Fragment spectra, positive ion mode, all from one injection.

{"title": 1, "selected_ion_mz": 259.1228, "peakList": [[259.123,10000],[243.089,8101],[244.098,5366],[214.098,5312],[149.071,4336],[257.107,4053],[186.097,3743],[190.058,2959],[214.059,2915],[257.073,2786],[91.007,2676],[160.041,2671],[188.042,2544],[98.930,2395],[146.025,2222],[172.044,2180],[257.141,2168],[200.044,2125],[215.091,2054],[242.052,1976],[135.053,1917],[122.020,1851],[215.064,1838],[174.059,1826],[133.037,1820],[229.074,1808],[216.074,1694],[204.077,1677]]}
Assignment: Tentative composition C18H15N2+. Much of the strong signal is not assigned to this ion. It comes off at 3.6 min.

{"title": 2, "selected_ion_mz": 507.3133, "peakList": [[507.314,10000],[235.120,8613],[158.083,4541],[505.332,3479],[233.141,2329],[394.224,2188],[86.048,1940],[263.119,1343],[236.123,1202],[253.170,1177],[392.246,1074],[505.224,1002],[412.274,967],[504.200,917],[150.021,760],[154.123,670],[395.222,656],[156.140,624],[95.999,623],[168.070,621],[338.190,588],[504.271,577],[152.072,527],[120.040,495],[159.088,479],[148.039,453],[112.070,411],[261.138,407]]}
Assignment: Low-mass fragments fit 154.123 C9H16NO+, 152.072 C8H10NO2+. It comes off at 3.5 min.

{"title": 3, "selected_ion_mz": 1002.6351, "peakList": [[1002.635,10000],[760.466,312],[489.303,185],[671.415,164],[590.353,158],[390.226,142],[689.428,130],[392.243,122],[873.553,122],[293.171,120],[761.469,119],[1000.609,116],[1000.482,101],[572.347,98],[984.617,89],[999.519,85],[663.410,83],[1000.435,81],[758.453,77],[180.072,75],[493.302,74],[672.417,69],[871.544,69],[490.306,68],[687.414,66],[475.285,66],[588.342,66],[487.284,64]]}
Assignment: Mass differences fit H2O to 984.617. It comes off at 3.9 min.

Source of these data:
Instrument: impact HD
Preparation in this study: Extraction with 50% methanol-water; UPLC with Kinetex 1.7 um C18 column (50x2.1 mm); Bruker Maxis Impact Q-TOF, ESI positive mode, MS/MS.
Run type: medium control
Time: day 0
Extract: 50% methanol in water
Material: ground coffee culture extract
Study: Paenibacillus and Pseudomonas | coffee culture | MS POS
